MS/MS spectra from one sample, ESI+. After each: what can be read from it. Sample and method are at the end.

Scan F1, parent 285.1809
> 69.0705,224 C5H9+
> 83.0495,35
> 86.0606,59 C4H8NO+
> 95.0858,40
> 96.0812,608 C6H10N+
> 97.0652,65 C6H9O+
> 111.0444,54 C6H7O2+
> 112.1123,135 C7H14N+
> 114.0916,999 C6H12NO+
> 119.0855,34
> 129.0912,243 C7H13O2+
> 157.1012,33
> 168.1384,50 C10H18NO+
> 178.1228,124 C11H16NO+
> 180.1381,59 C11H18NO+
> 196.1342,59 C11H18NO2+ (C3H7NO2 lost)
> 197.1321,35
> 206.1176,346 C12H16NO2+ (C2H9NO2 lost)
> 211.1115,44
> 217.0261,91
> 224.1282,470 C12H18NO3+ (C2H7NO lost)
> 228.1595,375 C12H22NO3+ (C2H3NO lost)
> 239.1091,56
> 256.1538,165
> 257.1858,42 C13H25N2O3+ (CO lost)
-> Tentative composition C14H25N2O4+. This ion alone may not settle the call. Eluted at 4.0 min.

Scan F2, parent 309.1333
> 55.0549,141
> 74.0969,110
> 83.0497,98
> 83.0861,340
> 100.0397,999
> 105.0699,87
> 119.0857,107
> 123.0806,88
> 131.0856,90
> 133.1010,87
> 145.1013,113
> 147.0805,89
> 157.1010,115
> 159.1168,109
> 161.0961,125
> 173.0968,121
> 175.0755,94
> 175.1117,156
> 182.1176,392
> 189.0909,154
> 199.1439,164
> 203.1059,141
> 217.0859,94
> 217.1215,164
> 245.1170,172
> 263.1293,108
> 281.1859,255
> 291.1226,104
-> Likely formula C16H20O6 ([M+H]+, ion C16H21O6+). Eluted at 4.0 min.

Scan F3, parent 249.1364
> 69.0705,160 C5H9+
> 85.0653,41 C5H9O+
> 100.0761,92 C5H10NO+
> 105.0469,60 C5H10Cl+
> 111.0443,73 C6H7O2+
> 122.0733,131 C5H13ClN+
> 128.0708,112 C6H10NO2+
> 186.1047,31
> 204.1150,999 C10H19ClNO+ (CH3NO lost)
> 232.1098,849 C11H19ClNO2+ (NH3 lost)
-> Likely formula C11H21ClN2O2 ([M+H]+, ion C11H22ClN2O2+). Class: Fatty Acyls. Eluted at 4.0 min.
Structure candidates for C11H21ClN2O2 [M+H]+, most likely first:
- NC(=O)CCCCC(=O)NCCCCCCl (in silico): 0.21
- none of these: 0.79

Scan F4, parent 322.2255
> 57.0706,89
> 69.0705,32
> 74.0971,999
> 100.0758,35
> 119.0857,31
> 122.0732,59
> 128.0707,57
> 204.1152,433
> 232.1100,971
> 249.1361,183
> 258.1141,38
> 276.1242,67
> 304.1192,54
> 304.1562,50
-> Low-mass fragments fit 74.0971 C4H12N+. Formula: undetermined. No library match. Eluted at 4.0 min.

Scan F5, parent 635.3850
> 74.1019,31
> 87.0446,157 C4H7O2+
> 89.0602,999 C4H9O2+
> 131.0699,37
> 133.0859,360 C6H13O3+
> 177.1105,34
> 223.9206,40
> 223.9423,35
> 454.1232,31
-> Likely HO-PEG14-OH, OCCOCCOCCOCCOCCOCCOCCOCCOCCOCCOCCOCCOCCOCCO (C28H58O15, [M+H]+). Class: Organooxygen compounds. Eluted at 4.1 min.
Structure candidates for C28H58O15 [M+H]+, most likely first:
- HO-PEG14-OH, OCCOCCOCCOCCOCCOCCOCCOCCOCCOCCOCCOCCOCCOCCO: 0.82
- none of these: 0.18

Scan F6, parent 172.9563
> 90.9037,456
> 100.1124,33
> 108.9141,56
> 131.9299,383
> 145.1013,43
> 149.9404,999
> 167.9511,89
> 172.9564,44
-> Likely inorganic or metal-containing ion. Eluted at 4.1 min.

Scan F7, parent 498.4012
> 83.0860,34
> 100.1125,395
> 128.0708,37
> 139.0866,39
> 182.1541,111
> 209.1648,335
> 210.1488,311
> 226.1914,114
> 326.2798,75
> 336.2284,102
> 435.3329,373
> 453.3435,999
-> Precursor loses C2H7N to 453.3435. Low-mass fragments fit 100.1125 C6H14N+. Formula: undetermined. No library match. Eluted at 4.1 min.

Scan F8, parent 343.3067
> 55.0549,39
> 83.0861,50 C6H11+
> 100.1124,999 C6H14N+
> 117.1389,33
> 209.1649,242
> 227.1754,108 C12H23N2O2+
> 343.3065,827 C18H39N4O2+ precursor
-> [M+H]+ of C18H38N4O2; a weak lead is N,N'-bis(6-aminohexyl)hexanediamide, NCCCCCCNC(=O)CCCCC(=O)NCCCCCCN or something close to it. Eluted at 4.1 min.
Structure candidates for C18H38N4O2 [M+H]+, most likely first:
- N,N'-bis(6-aminohexyl)hexanediamide, NCCCCCCNC(=O)CCCCC(=O)NCCCCCCN: 0.34
- none of these: 0.66

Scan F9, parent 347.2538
> 57.0706,80 C4H9+
> 74.0971,904 C4H12N+
> 111.0444,59 C6H7O2+
> 114.0916,999 C6H12NO+
> 132.1020,31
> 214.1441,30
> 242.1389,91
> 274.1647,117 C13H24NO5+ (C4H11N lost)
-> Tentative composition C17H35N2O5+. Eluted at 4.1 min.

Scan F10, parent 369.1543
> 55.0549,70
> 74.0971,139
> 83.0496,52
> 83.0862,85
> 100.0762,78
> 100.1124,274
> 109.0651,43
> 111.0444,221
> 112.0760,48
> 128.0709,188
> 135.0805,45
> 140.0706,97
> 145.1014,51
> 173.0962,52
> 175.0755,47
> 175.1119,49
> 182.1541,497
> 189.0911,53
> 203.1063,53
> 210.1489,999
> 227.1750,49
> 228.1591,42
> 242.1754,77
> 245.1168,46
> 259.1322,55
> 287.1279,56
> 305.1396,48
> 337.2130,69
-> Tentative composition C18H25O8+. This ion alone may not settle the call. Some main peaks are unassigned, so the spectrum may be mixed. Eluted at 4.1 min.

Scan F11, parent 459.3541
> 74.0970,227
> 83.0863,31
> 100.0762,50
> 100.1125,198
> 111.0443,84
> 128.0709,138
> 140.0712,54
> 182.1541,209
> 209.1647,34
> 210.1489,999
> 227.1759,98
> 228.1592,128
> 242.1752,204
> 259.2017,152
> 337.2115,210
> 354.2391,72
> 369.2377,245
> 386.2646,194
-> Low-mass fragments fit 140.0712 C7H10NO2+, 128.0709 C6H10NO2+, 111.0443 C6H7O2+, 100.1125 C6H14N+, 100.0762 C5H10NO+, 74.0970 C4H12N+. Formula candidates: C23H47N4O5+ 0.15. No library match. Eluted at 4.1 min.

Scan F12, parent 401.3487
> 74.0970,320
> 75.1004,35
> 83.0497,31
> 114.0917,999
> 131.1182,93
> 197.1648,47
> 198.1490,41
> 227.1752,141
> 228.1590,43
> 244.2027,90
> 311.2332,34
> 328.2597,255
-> Low-mass fragments fit 131.1182 C6H15N2O+, 114.0917 C6H12NO+, 74.0970 C4H12N+. Formula candidates: C21H45N4O3+ 0.12. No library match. Eluted at 4.1 min.

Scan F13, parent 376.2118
> 57.0705,33 C4H9+
> 59.0498,67 C3H7O+
> 63.0003,350
> 74.0970,286 C4H12N+
> 81.0703,18 C6H9+
> 85.0653,24 C5H9O+
> 87.0443,35 C4H7O2+
> 89.0601,25
> 93.0701,35 C7H9+
> 103.0393,349 C4H7O3+
> 103.0757,75 C5H11O2+
> 107.0261,300
> 107.0861,77 C8H11+
> 109.0649,29 C7H9O+
> 125.0957,40 C8H13O+
> 147.1015,35 C7H15O3+
> 151.0522,183
> 151.0744,19
> 153.0912,73 C9H13O2+
> 157.1005,24
> 195.0788,80
> 206.1178,324 C12H16NO2+
> 284.1332,30
> 312.1261,30
> 316.1210,19
> 332.2221,73 C20H30NO3+ (CO2 lost)
> 358.2043,97
> 376.2113,999 C21H30NO5+ precursor
-> Composition C21H30NO5+; not identified further. A better scan would help confirm this. Eluted at 4.2 min.

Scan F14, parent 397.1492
> 74.0970,999
> 95.0496,143 C6H7O+
> 109.0651,143 C7H9O+
> 119.0858,147 C9H11+
> 135.0805,155 C9H11O+
> 147.0805,178 C10H11O+
> 159.0806,141 C11H11O+
> 173.0961,161 C12H13O+
> 187.1121,159 C13H15O+
> 189.0912,138 C12H13O2+
> 199.1117,155 C14H15O+
> 201.0910,154 C13H13O2+
> 211.1109,139
> 213.0918,146 C14H13O2+
> 215.1069,195 C14H15O2+
> 217.1234,145 C14H17O2+
> 227.1065,216 C15H15O2+
> 229.0856,169 C14H13O3+
> 229.1227,140 C15H17O2+
> 231.1020,140 C14H15O3+
> 241.1217,168
> 245.1172,149 C15H17O3+
> 269.1171,142 C17H17O3+
> 273.1130,200 C16H17O4+
> 287.1277,179 C17H19O4+
> 305.1399,140 C17H21O5+ (C2H4O4 lost)
> 333.1374,260
> 379.1416,160
-> Likely formula C19H24O9 ([M+H]+, ion C19H25O9+). Eluted at 4.2 min.

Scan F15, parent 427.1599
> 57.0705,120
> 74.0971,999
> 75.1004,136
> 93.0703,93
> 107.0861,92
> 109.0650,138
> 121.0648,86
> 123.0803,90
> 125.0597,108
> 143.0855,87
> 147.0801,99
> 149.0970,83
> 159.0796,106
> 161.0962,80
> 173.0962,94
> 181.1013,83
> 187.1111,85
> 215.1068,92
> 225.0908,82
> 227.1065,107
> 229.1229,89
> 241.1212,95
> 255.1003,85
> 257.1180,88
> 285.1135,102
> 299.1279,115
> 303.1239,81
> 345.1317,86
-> Tentative composition C20H27O10+. This ion alone may not settle the call. Some main peaks are unassigned, so the spectrum may be mixed. Eluted at 4.2 min.

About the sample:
Source given for the study: environmental samples
Acquired on: Q Exactive
Preparation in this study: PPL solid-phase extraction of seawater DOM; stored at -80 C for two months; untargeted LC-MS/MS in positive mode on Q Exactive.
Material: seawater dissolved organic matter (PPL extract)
Method: LC-MS/MS positive mode, Q Exactive
Setting: shipboard incubation experiment
Data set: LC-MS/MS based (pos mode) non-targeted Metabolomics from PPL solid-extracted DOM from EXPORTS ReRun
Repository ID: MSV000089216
